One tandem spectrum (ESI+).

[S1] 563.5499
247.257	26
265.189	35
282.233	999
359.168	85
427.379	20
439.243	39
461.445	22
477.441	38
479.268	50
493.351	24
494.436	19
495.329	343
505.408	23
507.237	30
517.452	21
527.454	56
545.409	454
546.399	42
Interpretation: Ion formula probably C36H71N2O2+. A better scan would help confirm this. RT 615 s.
Assigned peaks: 282.233 = C21H30+•

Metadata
Source given for the study: soil microbial community
Instrument: LTQ Orbitrap Velos Pro
Method: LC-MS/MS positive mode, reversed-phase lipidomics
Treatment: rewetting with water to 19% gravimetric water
Material: arid grassland soil
Time: 20 min after wet-up
Data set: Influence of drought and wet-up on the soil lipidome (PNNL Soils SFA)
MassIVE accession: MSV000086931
